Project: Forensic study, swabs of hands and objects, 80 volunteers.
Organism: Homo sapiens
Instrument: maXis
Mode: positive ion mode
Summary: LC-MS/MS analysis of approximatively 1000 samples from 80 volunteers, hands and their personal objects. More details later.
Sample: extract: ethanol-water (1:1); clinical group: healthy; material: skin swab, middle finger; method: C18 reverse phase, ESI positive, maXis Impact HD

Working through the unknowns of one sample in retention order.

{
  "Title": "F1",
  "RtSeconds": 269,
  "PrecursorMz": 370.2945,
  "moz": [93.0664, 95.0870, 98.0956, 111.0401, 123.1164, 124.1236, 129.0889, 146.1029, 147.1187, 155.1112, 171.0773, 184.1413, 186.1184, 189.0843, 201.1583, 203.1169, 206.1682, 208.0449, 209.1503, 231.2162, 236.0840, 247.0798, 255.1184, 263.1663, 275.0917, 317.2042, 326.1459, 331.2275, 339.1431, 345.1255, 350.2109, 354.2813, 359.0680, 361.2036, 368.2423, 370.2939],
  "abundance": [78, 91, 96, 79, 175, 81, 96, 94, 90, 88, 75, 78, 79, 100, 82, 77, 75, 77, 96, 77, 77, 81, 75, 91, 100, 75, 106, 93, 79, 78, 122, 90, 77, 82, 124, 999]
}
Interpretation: Best ion formula, uncertain: C21H40NO4+.

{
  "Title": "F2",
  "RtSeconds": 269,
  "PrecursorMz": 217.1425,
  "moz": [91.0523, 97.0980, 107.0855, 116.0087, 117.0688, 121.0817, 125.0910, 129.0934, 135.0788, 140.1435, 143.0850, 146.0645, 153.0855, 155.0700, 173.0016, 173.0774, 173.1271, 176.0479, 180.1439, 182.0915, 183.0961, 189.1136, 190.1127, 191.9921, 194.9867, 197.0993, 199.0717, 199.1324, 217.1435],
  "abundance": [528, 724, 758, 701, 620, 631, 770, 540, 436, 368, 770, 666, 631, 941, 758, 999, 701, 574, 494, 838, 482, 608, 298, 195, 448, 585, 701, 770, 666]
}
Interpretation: Best ion formula, uncertain: C11H21O4+. Some main peaks are unassigned, so the spectrum may be mixed.

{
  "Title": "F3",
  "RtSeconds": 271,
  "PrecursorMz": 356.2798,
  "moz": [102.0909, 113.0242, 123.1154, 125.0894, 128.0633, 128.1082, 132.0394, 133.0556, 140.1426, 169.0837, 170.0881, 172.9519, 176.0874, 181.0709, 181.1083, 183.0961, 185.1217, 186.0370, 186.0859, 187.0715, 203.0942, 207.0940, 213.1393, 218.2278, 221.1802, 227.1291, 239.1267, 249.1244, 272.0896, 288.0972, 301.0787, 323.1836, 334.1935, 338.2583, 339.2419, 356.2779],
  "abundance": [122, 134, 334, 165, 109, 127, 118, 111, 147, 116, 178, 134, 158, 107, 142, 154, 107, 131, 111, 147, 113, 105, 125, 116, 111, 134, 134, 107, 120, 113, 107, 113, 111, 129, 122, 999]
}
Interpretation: Best ion formula, uncertain: C20H38NO4+. This scan alone may not settle the call.

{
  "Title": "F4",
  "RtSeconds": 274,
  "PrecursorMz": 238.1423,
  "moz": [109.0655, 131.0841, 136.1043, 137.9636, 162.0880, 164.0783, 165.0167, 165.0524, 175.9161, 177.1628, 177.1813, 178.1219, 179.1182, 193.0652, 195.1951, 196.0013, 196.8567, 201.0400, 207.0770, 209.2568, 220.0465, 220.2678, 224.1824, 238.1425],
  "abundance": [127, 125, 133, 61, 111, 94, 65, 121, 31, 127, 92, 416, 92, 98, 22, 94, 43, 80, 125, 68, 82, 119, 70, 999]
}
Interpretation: Best ion formula, uncertain: C13H20NO3+. This scan alone may not settle the call.

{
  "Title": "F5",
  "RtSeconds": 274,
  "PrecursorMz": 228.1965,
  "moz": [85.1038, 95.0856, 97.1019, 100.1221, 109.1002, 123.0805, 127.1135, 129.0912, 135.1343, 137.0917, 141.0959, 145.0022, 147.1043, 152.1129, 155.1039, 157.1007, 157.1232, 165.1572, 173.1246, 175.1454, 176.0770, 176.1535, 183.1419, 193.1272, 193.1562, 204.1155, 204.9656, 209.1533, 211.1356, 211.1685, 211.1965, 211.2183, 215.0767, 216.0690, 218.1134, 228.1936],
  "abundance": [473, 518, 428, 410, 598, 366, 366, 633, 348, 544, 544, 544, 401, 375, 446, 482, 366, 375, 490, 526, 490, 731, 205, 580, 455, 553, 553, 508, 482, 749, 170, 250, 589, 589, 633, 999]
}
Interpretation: The ion is C13H26NO2+. This scan alone may not settle the call. Some main peaks are unassigned, so the spectrum may be mixed.

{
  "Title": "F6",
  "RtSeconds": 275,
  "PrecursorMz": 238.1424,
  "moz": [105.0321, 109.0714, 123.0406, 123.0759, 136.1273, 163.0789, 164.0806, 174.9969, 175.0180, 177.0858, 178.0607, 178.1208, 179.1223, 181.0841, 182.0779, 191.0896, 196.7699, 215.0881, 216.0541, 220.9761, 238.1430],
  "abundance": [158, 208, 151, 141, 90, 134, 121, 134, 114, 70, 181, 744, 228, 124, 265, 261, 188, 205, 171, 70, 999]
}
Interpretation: Best ion formula, uncertain: C13H20NO3+. This scan alone may not settle the call.

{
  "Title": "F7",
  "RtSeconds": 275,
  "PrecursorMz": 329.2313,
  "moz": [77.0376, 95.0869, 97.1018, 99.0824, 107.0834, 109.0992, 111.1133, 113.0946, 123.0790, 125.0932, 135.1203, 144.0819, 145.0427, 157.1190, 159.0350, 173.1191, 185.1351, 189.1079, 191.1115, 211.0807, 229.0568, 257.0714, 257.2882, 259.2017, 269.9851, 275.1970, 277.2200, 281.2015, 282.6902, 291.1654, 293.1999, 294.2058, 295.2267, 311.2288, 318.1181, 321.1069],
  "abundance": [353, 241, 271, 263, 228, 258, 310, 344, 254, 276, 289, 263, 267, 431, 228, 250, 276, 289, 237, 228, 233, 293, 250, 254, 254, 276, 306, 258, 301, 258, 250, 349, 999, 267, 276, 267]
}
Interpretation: Best ion formula, uncertain: C18H33O5+. Some main peaks are unassigned, so the spectrum may be mixed.

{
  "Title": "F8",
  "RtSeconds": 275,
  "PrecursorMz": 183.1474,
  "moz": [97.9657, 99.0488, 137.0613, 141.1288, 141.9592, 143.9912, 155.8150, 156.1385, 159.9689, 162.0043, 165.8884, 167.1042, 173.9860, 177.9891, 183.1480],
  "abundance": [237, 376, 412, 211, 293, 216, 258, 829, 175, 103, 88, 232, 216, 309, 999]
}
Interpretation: Best ion formula, uncertain: C10H19N2O+. This scan alone may not settle the call. Some main peaks are unassigned, so the spectrum may be mixed.

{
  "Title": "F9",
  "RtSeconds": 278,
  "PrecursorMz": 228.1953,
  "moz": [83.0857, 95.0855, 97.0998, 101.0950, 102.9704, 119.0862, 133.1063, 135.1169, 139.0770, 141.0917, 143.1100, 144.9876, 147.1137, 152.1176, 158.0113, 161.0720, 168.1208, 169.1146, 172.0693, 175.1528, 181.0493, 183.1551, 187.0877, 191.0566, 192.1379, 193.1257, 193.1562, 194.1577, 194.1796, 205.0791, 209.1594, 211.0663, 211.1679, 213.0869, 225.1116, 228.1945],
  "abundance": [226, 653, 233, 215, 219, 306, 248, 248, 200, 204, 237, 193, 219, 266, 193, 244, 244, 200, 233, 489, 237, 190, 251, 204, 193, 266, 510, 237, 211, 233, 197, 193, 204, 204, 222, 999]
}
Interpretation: The ion is C13H26NO2+. Some main peaks are unassigned, so the spectrum may be mixed.

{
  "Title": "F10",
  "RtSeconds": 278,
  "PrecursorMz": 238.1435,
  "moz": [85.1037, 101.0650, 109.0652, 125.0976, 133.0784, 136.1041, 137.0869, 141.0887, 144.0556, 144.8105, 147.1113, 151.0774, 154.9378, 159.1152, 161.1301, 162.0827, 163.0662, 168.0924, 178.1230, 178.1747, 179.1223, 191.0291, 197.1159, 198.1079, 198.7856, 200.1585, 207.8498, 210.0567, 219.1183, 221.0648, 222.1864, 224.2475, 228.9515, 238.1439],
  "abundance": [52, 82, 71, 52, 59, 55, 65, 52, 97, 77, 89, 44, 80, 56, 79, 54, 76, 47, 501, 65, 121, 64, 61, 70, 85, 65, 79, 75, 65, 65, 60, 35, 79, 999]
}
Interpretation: Best ion formula, uncertain: C13H20NO3+.

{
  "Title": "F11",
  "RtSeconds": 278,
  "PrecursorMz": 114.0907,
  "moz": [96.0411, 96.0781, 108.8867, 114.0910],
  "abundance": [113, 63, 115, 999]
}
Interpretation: The ion is C6H12NO+.

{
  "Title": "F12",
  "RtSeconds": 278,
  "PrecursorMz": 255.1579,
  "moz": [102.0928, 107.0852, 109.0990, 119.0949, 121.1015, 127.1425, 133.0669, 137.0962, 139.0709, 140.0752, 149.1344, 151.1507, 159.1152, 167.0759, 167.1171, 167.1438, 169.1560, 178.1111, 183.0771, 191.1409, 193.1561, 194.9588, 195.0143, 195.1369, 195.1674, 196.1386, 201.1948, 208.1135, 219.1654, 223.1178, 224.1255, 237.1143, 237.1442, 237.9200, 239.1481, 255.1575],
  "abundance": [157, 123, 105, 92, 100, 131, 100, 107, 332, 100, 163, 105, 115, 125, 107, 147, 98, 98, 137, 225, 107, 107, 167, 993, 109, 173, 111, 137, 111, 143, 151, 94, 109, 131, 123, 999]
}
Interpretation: Likely formula C14H22O4 ([M+H]+, ion C14H23O4+). Some main peaks are unassigned, so the spectrum may be mixed.

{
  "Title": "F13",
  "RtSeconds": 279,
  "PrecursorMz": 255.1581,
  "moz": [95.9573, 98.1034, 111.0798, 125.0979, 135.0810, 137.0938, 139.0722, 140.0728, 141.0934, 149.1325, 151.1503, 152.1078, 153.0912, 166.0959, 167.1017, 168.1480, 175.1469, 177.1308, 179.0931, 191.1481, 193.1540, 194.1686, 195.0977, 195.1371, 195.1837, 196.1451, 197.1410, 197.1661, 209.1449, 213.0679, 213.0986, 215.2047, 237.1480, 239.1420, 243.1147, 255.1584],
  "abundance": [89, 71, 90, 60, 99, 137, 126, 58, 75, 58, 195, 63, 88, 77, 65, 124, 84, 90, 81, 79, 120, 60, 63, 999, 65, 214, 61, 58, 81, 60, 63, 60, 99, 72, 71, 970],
  "ion": ["", "", "C7H11O+ loss of C7H12O3", "", "C9H11O+ loss of C5H12O3", "", "", "", "", "C11H17+ loss of C3H6O4", "", "", "C9H13O2+ loss of C5H10O2", "", "", "", "C13H19+ loss of CH4O4", "", "", "", "", "", "", "C12H19O2+ loss of C2H4O2", "", "", "", "", "", "", "", "", "C14H21O3+ loss of H2O", "", "", "precursor"]
}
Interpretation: Best ion formula, uncertain: C14H23O4+. Confidence 0.82.

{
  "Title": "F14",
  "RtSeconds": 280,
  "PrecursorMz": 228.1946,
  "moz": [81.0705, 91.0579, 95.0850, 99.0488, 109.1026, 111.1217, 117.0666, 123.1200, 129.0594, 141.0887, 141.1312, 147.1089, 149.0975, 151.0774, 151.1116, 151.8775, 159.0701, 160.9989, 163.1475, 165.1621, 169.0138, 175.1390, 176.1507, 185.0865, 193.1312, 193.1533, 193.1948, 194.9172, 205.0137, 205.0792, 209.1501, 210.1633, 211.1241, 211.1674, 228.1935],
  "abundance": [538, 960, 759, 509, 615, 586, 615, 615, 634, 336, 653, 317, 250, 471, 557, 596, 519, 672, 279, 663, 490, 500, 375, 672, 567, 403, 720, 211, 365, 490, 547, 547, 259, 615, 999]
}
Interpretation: Best ion formula, uncertain: C13H26NO2+. Some main peaks are unassigned, so the spectrum may be mixed.

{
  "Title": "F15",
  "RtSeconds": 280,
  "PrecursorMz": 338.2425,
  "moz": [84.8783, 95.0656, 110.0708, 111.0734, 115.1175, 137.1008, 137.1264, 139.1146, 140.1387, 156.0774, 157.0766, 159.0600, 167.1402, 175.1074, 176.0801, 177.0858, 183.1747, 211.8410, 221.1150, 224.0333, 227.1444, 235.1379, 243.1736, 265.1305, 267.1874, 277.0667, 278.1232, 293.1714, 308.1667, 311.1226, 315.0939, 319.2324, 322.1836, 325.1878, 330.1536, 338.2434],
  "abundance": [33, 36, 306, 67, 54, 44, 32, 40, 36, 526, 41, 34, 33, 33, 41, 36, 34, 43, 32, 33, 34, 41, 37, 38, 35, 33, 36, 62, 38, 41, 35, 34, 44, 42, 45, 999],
  "ion": ["", "", "C5H8N3+", "", "", "", "", "", "", "", "C10H9N2+ loss of C8H23NO3", "", "", "C7H15N2O3+ loss of C11H17N", "C9H10N3O+ loss of C9H22O2", "", "C12H23O+ loss of C6H9N3O2", "", "", "", "", "", "C17H23O+ loss of CH9N3O2", "", "", "", "", "", "", "", "", "", "", "", "", "precursor"]
}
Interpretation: Likely 2-(dodecanoylamino)-3-(1H-imidazol-5-yl)propanoic acid, CCCCCCCCCCCC(=O)NC(Cc1cnc[nH]1)C(=O)O or a close isomer (C18H31N3O3, [M+H]+). Class: Carboxylic acids and derivatives. Confidence 0.74.
Candidates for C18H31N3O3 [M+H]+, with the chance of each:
- 2-(dodecanoylamino)-3-(1H-imidazol-5-yl)propanoic acid, CCCCCCCCCCCC(=O)NC(Cc1cnc[nH]1)C(=O)O 43%
- His-C12:0, CCCCCCCCCCCC(=O)NC(Cc1ncc[nH]1)C(=O)O 18%
- not listed 39%

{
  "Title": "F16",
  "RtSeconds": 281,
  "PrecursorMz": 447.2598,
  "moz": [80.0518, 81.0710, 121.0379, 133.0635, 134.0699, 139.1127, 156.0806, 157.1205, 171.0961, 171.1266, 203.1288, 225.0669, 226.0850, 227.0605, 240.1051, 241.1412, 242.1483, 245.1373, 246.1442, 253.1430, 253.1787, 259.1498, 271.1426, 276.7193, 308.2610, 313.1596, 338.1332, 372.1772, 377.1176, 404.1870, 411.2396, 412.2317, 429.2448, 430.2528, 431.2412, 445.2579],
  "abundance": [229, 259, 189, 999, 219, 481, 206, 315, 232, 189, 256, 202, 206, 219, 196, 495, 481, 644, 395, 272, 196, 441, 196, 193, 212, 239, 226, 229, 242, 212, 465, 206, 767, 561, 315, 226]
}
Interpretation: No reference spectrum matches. No formula scored well. Mass differences fit 2 H2O to 411.2396. Fragments with one fitting formula: 156.0806 C11H10N+.
